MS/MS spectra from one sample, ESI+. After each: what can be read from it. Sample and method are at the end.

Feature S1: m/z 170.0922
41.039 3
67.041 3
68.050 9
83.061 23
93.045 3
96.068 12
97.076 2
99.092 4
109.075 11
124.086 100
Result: Likely 1-Methyl-L-histidine, Cn1cnc(CC(N)C(=O)O)c1 (C7H11N3O2, [M+H]+). Likely class: Carboxylic acids and derivatives. RT = 1966 s.
Peaks:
m/z 124.086 C6H10N3+
m/z 83.061 C4H7N2+
m/z 68.050 C4H6N+
Candidates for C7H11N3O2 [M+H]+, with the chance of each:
1-Methyl-L-histidine, Cn1cnc(CC(N)C(=O)O)c1 (87%)
other (13%)

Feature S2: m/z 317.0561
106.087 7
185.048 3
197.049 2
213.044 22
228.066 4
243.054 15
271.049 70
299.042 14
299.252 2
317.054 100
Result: Neutral losses: CH2O2 to 271.049. Tentative formulas, best first: C10H13N4O6S+, score 0.16. RT = 1968 s

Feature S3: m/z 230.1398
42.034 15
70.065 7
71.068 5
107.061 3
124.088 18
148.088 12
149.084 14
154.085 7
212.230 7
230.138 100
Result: Tentative composition C12H16N5+. This scan alone may not settle the call. RT = 1978 s

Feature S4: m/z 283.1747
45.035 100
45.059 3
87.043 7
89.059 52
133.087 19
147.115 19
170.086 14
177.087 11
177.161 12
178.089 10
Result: Composition C12H27O7+; not identified further. This scan alone may not settle the call. RT = 1985 s

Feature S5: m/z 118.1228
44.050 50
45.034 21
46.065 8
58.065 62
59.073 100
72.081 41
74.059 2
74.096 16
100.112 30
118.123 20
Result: Likely N,N-Diethylethanolamine, CCN(CC)CCO (C6H15NO, [M+H]+). Likely class: Organonitrogen compounds. RT = 1987 s.
Peaks:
m/z 118.123 C6H16NO+ precursor
m/z 100.112 C6H14N+
m/z 74.096 C4H12N+
m/z 72.081 C4H10N+
m/z 58.065 C3H8N+
m/z 46.065 C2H8N+
m/z 45.034 C2H5O+
m/z 44.050 C2H6N+
Candidates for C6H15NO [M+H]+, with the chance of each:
N,N-Diethylethanolamine, CCN(CC)CCO (80%)
other (20%)

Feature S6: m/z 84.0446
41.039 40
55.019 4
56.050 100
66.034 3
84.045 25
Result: Likely formula C4H5NO ([M+H]+, ion C4H6NO+). RT = 1990 s.
Peaks:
m/z 84.045 C4H6NO+ precursor
m/z 56.050 C3H6N+
m/z 41.039 C3H5+

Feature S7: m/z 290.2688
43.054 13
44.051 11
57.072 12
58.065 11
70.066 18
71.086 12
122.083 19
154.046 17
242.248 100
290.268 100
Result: Tentative composition C16H36NO3+. RT = 1993 s.
Peaks:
m/z 290.268 C16H36NO3+ precursor
m/z 242.248 C15H32NO+
m/z 71.086 C5H11+
m/z 70.066 C4H8N+
m/z 58.065 C3H8N+
m/z 43.054 C3H7+
Candidates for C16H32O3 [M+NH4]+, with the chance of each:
16-hydroxypalmitic acid, O=C(O)CCCCCCCCCCCCCCCO (10%)
hydroxyhexadecanoate, CCCCCCCCCCCCCCC(O)C(=O)O (4%)
other (86%)

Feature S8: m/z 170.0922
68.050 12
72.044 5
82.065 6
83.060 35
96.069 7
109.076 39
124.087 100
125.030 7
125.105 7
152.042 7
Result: Likely 1-Methyl-L-histidine, Cn1cnc(CC(N)C(=O)O)c1 (C7H11N3O2, [M+H]+). Likely class: Carboxylic acids and derivatives. RT = 1999 s.
Peaks:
m/z 124.087 C6H10N3+
m/z 109.076 C6H9N2+
m/z 83.060 C4H7N2+
m/z 82.065 C5H8N+
m/z 72.044 C3H6NO+
m/z 68.050 C4H6N+
Candidates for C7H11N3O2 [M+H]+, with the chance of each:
1-Methyl-L-histidine, Cn1cnc(CC(N)C(=O)O)c1 (85%)
other (15%)

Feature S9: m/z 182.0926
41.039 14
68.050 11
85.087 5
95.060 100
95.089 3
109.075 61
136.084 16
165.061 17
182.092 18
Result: Tentative composition C8H12N3O2+. RT = 2001 s.
Peaks:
m/z 182.092 C8H12N3O2+ precursor
m/z 95.060 C5H7N2+
m/z 68.050 C4H6N+
m/z 41.039 C3H5+

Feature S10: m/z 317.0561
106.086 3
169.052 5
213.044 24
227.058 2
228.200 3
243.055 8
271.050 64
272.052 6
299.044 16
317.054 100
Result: Neutral losses: H2O to 299.044, CH2O2 to 271.050, C2H2O3 to 243.055. Tentative formulas, best first: C10H13N4O6S+, score 0.23. RT = 2003 s

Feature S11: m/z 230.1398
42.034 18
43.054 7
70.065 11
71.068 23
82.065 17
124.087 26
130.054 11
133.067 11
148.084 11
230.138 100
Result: Composition C12H16N5+; not identified further. Likely class: Diazines. This scan alone may not settle the call. RT = 2011 s.
Peaks:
m/z 230.138 C12H16N5+ precursor
m/z 124.087 C6H10N3+
m/z 82.065 C5H8N+
m/z 70.065 C4H8N+
m/z 43.054 C3H7+
m/z 42.034 C2H4N+

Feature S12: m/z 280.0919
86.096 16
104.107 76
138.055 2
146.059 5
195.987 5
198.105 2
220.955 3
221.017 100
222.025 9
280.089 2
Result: Composition C8H20NNaO6P+; not identified further. Another ion of the same compound would help confirm this. RT = 2020 s

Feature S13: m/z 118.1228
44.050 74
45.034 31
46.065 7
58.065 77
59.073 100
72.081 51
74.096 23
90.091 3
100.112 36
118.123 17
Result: Likely N,N-Diethylethanolamine, CCN(CC)CCO (C6H15NO, [M+H]+). Likely class: Organonitrogen compounds. RT = 2020 s.
Peaks:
m/z 118.123 C6H16NO+ precursor
m/z 100.112 C6H14N+
m/z 74.096 C4H12N+
m/z 72.081 C4H10N+
m/z 58.065 C3H8N+
m/z 46.065 C2H8N+
m/z 45.034 C2H5O+
m/z 44.050 C2H6N+
Candidates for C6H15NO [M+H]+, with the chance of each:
N,N-Diethylethanolamine, CCN(CC)CCO (80%)
other (20%)

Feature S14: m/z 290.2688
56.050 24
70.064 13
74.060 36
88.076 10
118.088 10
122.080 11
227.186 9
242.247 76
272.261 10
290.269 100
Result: Tentatively N,N-bis(2-hydroxyethyl)dodecan-1-amine oxide, CCCCCCCCCCCC[N+]([O-])(CCO)CCO or a related isomer (C16H35NO3, [M+H]+). Likely class: Organonitrogen compounds. This scan alone may not settle the call. RT = 2026 s.
Peaks:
m/z 290.269 C16H36NO3+ precursor
m/z 242.247 C15H32NO+
m/z 88.076 C4H10NO+
m/z 74.060 C3H8NO+
m/z 56.050 C3H6N+
Candidates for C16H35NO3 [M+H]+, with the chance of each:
N,N-bis(2-hydroxyethyl)dodecan-1-amine oxide, CCCCCCCCCCCC[N+]([O-])(CCO)CCO (57%)
other (43%)

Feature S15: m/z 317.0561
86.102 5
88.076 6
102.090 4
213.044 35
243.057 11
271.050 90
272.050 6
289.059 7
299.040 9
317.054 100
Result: Neutral losses: CH2O2 to 271.050. Fragments with one fitting formula: 88.076 C4H10NO+. Tentative formulas, best first: C10H13N4O6S+, score 0.14. RT = 2039 s

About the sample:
Organism: Homo sapiens
Mass spectrometer: 6545 Q-TOF LC/MS
Dose: 15 uL injection
Project: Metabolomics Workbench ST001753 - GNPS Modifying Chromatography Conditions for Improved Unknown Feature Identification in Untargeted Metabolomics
